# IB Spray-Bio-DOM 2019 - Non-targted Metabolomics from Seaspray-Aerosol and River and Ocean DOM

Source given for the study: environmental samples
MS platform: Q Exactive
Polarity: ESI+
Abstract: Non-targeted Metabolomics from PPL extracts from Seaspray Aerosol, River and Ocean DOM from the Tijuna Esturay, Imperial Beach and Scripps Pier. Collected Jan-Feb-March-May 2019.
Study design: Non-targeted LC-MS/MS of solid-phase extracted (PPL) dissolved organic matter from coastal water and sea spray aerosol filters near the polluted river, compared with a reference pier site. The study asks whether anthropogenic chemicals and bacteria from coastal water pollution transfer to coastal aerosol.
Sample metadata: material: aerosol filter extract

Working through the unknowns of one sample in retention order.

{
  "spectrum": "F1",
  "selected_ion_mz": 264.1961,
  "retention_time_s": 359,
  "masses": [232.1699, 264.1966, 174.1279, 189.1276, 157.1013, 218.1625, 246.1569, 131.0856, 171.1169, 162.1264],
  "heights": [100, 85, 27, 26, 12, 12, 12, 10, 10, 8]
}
C16H26NO2+; most likely C16H25NO2 as [M+H]+. No structure assigned. Confidence 0.85.
Annotated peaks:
264.1966: precursor
232.1699: C15H22NO+ loss of CH4O
189.1276: C13H17O+ loss of C3H9NO
174.1279: C12H16N+ loss of C4H10O2
171.1169: C13H15+ loss of C3H11NO2
131.0856: C10H11+

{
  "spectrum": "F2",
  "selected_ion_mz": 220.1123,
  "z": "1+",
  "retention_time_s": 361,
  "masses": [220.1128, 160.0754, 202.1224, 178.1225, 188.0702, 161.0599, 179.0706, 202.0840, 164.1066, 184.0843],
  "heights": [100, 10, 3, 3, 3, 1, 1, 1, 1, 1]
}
No formula scored well. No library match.

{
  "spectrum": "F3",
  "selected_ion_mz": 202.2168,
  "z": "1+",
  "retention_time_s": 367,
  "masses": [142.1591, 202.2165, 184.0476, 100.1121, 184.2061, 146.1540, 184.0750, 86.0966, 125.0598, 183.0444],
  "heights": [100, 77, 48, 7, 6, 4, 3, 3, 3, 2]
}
C12H28NO+; most likely C12H27NO as [M+H]+. No structure assigned. Confidence 0.82.
Annotated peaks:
202.2165: precursor
184.2061: C12H26N+ loss of H2O
142.1591: C9H20N+ loss of C3H8O
100.1121: C6H14N+
